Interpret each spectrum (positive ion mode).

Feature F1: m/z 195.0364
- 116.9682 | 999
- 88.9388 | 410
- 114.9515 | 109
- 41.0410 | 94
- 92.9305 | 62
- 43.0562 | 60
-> Likely inorganic or metal-containing ion. RT = 602 s

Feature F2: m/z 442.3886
- 155.0697 | 999 = C8H11O3+
- 71.0868 | 663 = C5H11+
- 127.1480 | 563 = C9H19+
- 425.3720 | 502
- 81.0722 | 492
- 109.0650 | 473 = C7H9O+
- 85.1011 | 391 = C6H13+
- 281.2178 | 357
- 127.0803 | 291
- 57.0710 | 253 = C4H9+
- 407.3571 | 184 = C26H47O3+ (H2O + NH3 lost)
- 407.3998 | 184
- 281.2020 | 153
- 85.1077 | 112
- 109.1001 | 95 = C8H13+
- 43.0548 | 60 = C3H7+
- 59.0515 | 47
-> Tentatively DINCH, CC(C)CCCCCCOC(=O)C1CCCCC1C(=O)OCCCCCCC(C)C (C26H48O4, [M+NH4]+). Class: Fatty Acyls. RT = 603 s.
Possible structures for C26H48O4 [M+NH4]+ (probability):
- 0.62 DINCH, CC(C)CCCCCCOC(=O)C1CCCCC1C(=O)OCCCCCCC(C)C
- 0.10 bis(3,5,5-trimethylhexyl) cyclohexane-1,2-dicarboxylate, CC(CCOC(=O)C1CCCCC1C(=O)OCCC(C)CC(C)(C)C)CC(C)(C)C
- 0.05 dinonyl cyclohexane-1,2-dicarboxylate, CCCCCCCCCOC(=O)C1CCCCC1C(=O)OCCCCCCCCC
- 0.04 bis(2,6-dimethylheptyl) cyclohexane-1,2-dicarboxylate, CC(C)CCCC(C)COC(=O)C1CCCCC1C(=O)OCC(C)CCCC(C)C
- 0.04 bis(4-methyloctyl) (1R,2S)-cyclohexane-1,2-dicarboxylate, CCCCC(C)CCCOC(=O)C1CCCCC1C(=O)OCCCC(C)CCCC
- 0.15 something else

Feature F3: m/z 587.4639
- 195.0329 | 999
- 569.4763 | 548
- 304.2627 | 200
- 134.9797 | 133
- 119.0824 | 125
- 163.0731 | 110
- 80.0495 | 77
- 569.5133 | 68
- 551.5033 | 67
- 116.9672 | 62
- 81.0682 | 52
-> Tentative composition C35H64NaO5+. This ion alone may not settle the call. RT = 603 s

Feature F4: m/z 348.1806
- 133.0649 | 999 = C9H9O+
- 105.0713 | 708 = C8H9+
- 107.0473 | 574
- 163.0731 | 447
- 145.0642 | 330 = C10H9O+
- 121.0664 | 279 = C8H9O+
- 181.0869 | 224 = C10H13O3+
- 207.1039 | 197 = C12H15O3+
- 131.0465 | 112
- 147.0769 | 95
- 103.0540 | 79 = C8H7+
- 91.0567 | 75
- 218.0659 | 58
- 77.0468 | 52
- 117.0706 | 42 = C9H9+
-> Ion C19H26NO5+, likely [M+NH4]+ of C19H22O5; structure open. RT = 604 s.
Possible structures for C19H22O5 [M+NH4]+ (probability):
- 0.14 OCC(O)COc1ccc(Cc2ccc(OCC3CO3)cc2)cc1
- 0.06 OCC(O)COc1ccccc1Cc1ccccc1OCC1CO1
- 0.05 OCC(O)COc1ccccc1Cc1ccc(OCC2CO2)cc1
- 0.75 something else

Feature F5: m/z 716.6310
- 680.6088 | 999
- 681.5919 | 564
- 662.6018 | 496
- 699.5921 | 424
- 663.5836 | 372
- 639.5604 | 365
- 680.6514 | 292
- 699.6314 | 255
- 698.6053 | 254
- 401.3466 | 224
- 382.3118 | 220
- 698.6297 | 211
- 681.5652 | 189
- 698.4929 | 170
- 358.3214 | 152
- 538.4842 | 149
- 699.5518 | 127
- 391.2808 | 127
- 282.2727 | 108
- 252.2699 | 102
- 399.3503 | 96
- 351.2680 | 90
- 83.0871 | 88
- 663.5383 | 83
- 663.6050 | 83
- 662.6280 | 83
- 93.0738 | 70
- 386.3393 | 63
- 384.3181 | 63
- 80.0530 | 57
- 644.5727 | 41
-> Precursor loses H2O + NH3 to 681.5919, HCl to 680.6514, 2 H2O to 680.6088, 3 H2O to 662.6018. Fragments with one fitting formula: 83.0871 C6H11+. No formula scored well. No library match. RT = 600 s

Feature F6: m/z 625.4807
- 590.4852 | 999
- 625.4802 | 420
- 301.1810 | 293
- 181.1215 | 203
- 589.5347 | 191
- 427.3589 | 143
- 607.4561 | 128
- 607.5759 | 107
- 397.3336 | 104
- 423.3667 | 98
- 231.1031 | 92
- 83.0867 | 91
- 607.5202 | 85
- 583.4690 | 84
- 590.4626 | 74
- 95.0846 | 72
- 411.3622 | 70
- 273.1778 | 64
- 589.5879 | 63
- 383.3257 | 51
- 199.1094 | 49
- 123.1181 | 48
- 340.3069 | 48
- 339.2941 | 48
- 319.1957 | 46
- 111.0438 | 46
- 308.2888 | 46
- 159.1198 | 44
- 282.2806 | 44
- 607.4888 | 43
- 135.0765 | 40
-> Tentative composition C40H65O5+. A better scan would help confirm this. RT = 603 s

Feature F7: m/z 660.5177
- 625.4819 | 999 = C40H65O5+ (H2O + NH3 lost)
- 181.1229 | 360 = C11H17O2+
- 301.1825 | 344 = C19H25O3+
- 643.4728 | 205
- 642.5839 | 187
- 660.5085 | 179
- 319.1894 | 170 = C19H27O4+
- 565.4565 | 140 = C38H61O3+ (C2H9NO3 lost)
- 642.5396 | 140
- 607.4716 | 127 = C40H63O4+ (2 H2O + NH3 lost)
- 589.4628 | 125 = C40H61O3+ (H9NO3 lost)
- 642.4908 | 121
- 583.4681 | 107 = C38H63O4+ (C2H7NO2 lost)
- 205.1204 | 105
- 381.3604 | 101
- 183.1402 | 100 = C11H19O2+
- 403.3599 | 89 = C27H47O2+
- 347.1732 | 82
- 145.0990 | 79
- 111.0431 | 74 = C6H7O2+
- 273.1812 | 73
- 569.4140 | 70
- 135.1179 | 68 = C10H15+
- 203.1065 | 63 = C13H15O2+
- 427.3547 | 61 = C29H47O2+
- 625.4103 | 55
- 607.4491 | 54
- 607.5429 | 54
- 163.1137 | 52 = C11H15O+
- 177.1310 | 49
- 83.0862 | 47 = C6H11+
- 425.3430 | 46 = C29H45O2+
- 97.0981 | 44
- 383.3314 | 43 = C27H43O+
- 344.2922 | 41
-> Tentative composition C40H70NO6+. RT = 602 s

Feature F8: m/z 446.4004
- 429.3739 | 999 = C29H49O2+ (NH3 lost)
- 411.3719 | 448
- 217.1573 | 237 = C15H21O+
- 357.3046 | 228
- 69.0726 | 167
- 411.3561 | 163
- 165.0983 | 155
- 91.0559 | 115 = C7H7+
- 163.1450 | 103
- 149.0229 | 98
- 133.1025 | 93 = C10H13+
- 111.1132 | 85
- 299.2613 | 70
- 163.1171 | 51
-> Tentative composition C29H52NO2+. RT = 601 s

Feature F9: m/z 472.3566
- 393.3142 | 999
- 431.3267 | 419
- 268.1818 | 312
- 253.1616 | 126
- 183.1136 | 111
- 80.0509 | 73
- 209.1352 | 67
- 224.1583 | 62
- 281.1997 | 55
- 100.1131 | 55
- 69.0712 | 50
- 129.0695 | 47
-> Fragments with one fitting formula: 100.1131 C6H14N+, 80.0509 C5H6N+. No formula scored well. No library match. RT = 602 s

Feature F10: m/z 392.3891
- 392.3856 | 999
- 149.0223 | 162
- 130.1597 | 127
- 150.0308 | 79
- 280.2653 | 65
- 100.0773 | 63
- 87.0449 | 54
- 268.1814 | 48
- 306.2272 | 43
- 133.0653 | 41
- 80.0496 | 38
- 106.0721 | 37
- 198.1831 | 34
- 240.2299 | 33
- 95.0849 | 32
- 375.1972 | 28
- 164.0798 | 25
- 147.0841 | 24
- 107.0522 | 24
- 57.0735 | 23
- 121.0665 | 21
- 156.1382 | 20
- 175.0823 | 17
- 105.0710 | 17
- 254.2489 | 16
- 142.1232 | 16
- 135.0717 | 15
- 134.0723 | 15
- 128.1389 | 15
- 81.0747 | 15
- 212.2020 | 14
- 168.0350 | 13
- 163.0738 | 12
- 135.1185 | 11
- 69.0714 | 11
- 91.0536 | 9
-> Fragments with one fitting formula: 135.1185 C10H15+, 130.1597 C8H20N+, 87.0449 C4H7O2+, 69.0714 C5H9+. No formula scored well. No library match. RT = 601 s

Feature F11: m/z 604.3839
- 263.1639 | 999 = C16H23O3+
- 207.1033 | 552 = C12H15O3+
- 177.1279 | 466 = C12H17O+
- 604.3779 | 409
- 383.3699 | 213 = C28H47+
- 219.1363 | 185 = C14H19O2+
- 291.1917 | 171
- 87.0479 | 148
- 195.0406 | 117
- 383.3865 | 98
- 173.1290 | 88
- 531.2778 | 77
- 475.2438 | 73
- 204.0919 | 72
- 383.3531 | 65 = C24H47O3+
- 159.1154 | 63 = C12H15+
- 569.4162 | 60
- 121.0658 | 55 = C8H9O+
- 475.2244 | 55
- 116.9703 | 54
- 161.0965 | 42 = C11H13O+
-> Likely Cc1cc(CCC(=O)OCCOCCOCCOC(=O)CCc2cc(C)c(O)c(C(C)(C)C)c2)cc(C(C)(C)C)c1O or a close isomer (C34H50O8, [M+NH4]+). Class: Benzene and substituted derivatives. RT = 603 s.
Possible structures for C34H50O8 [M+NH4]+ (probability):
- 0.38 Cc1cc(CCC(=O)OCCOCCOCCOC(=O)CCc2cc(C)c(O)c(C(C)(C)C)c2)cc(C(C)(C)C)c1O
- 0.05 Cc1cc(O)c(C(C)(C)C)cc1CCC(=O)OCCOCCOCCOC(=O)CCc1cc(C(C)(C)C)c(O)cc1C
- 0.57 something else

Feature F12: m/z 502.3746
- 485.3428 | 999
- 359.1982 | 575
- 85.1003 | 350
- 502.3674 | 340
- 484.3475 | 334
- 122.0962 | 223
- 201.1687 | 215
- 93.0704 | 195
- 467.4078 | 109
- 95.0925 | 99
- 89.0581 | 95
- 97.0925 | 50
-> Fragments with one fitting formula: 89.0581 C4H9O2+, 85.1003 C6H13+. No formula scored well. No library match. RT = 601 s

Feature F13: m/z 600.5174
- 313.2729 | 999 = C19H37O3+
- 565.4724 | 477
- 547.4694 | 426 = C35H63O4+ (2 H2O + NH3 lost)
- 309.2414 | 340 = C19H33O3+
- 583.5536 | 185
- 547.5013 | 154 = C32H67O6+ (C3H3N lost)
- 583.5115 | 141
- 299.2621 | 114
- 565.4332 | 104
- 137.1324 | 90 = C10H17+
- 564.5366 | 87
- 311.2538 | 77
- 285.2428 | 74 = C17H33O3+
- 81.0717 | 69 = C6H9+
- 337.2744 | 54
- 564.5021 | 52 = C35H66NO4+ (2 H2O lost)
- 547.4408 | 51
- 546.5128 | 51 = C32H68NO5+ (C3H2O lost)
- 529.5132 | 51
- 109.1027 | 46 = C8H13+
- 235.2118 | 45
- 565.4963 | 44
- 71.0889 | 43
-> Tentative composition C35H70NO6+. RT = 602 s

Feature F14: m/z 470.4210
- 209.1909 | 999 = C14H25O+
- 453.3324 | 690
- 80.0508 | 525
- 417.3740 | 452 = C28H49O2+ (2 H2O + NH3 lost)
- 191.1823 | 367
- 121.0997 | 260 = C9H13+
- 227.1951 | 244
- 417.3968 | 241 = C25H53O4+ (C3H3N lost)
- 69.0733 | 233
- 135.1181 | 223 = C10H15+
- 453.3794 | 188
- 81.0732 | 159
- 83.0856 | 134 = C6H11+
- 109.1011 | 123 = C8H13+
- 107.0858 | 122 = C8H11+
- 87.0426 | 110 = C4H7O2+
- 111.1154 | 93 = C8H15+
- 59.0527 | 91
- 227.2071 | 89
- 89.0581 | 83
- 89.0654 | 83
- 71.0867 | 75 = C5H11+
- 153.1251 | 73
- 453.3959 | 63 = C28H53O4+ (NH3 lost)
- 453.4155 | 63
- 45.0384 | 59
- 95.0912 | 58
- 85.0990 | 54
-> The ion is C28H56NO4+. A better scan would help confirm this. RT = 601 s

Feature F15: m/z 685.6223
- 667.6109 | 999 = C44H79N2O2+ (H2O lost)
- 386.3423 | 542 = C26H44NO+
- 384.3278 | 328 = C26H42NO+
- 403.3698 | 215 = C26H47N2O+
- 401.3517 | 164 = C26H45N2O+
- 685.6321 | 162 = C44H81N2O3+ (precursor)
- 668.6285 | 69
- 355.2987 | 56
- 105.0718 | 51 = C8H9+
- 667.6616 | 51
-> Ion C44H81N2O3+, likely [M+H]+ of C44H80N2O3; structure open. Class: Fatty Acyls. RT = 603 s.
Possible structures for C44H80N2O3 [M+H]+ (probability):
- 0.23 CCCCCCCCCCCCCCCCCC(=O)NCc1cccc(CNC(=O)CCCCCCCCCCC(O)CCCCCC)c1
- 0.03 CCCCCCCCCCCCCCCCCC(=O)NCc1cccc(CNC(=O)CCCCCCCCCCCCCCCCCO)c1 (in silico)
- 0.74 something else

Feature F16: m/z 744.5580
- 564.4960 | 999 = C35H66NO4+
- 726.5462 | 845 = C41H76NO9+ (H2O lost)
- 546.4800 | 477
- 667.6212 | 437
- 744.5633 | 378 = C41H78NO10+ (precursor)
- 292.2624 | 318 = C19H34NO+
- 386.3364 | 318
- 685.6403 | 281
- 726.6549 | 177
- 582.4810 | 150 = C34H64NO6+
- 691.5548 | 146
- 384.3236 | 142
- 709.6154 | 129
- 403.3655 | 111
- 709.5277 | 111 = C41H73O9+ (H2O + NH3 lost)
- 709.5804 | 111
- 274.2523 | 103 = C19H32N+
- 564.4638 | 99 = C34H62NO5+
- 348.2941 | 90 = C22H38NO2+
- 727.5538 | 84
- 310.2713 | 73 = C19H36NO2+
- 663.5927 | 71
- 280.2706 | 70
- 264.2726 | 68
- 582.5526 | 67 = C36H72NO4+
- 102.1262 | 56 = C6H16N+
- 667.6522 | 54
- 364.3351 | 53
- 254.2452 | 50
- 384.3332 | 48
- 272.2583 | 46 = C16H34NO2+
- 244.1438 | 43
- 386.3623 | 41 = C23H48NO3+
- 382.3336 | 41 = C23H44NO3+
- 93.0679 | 40
-> Tentative composition C41H78NO10+. RT = 603 s

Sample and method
Mass spectrometer: TripleTOF 5600
This injection: method: positive mode, TripleTOF 5600; run type: pooled QC
Project: Nitrogen deposition soil samples
Tags: untargeted soil metabolomics
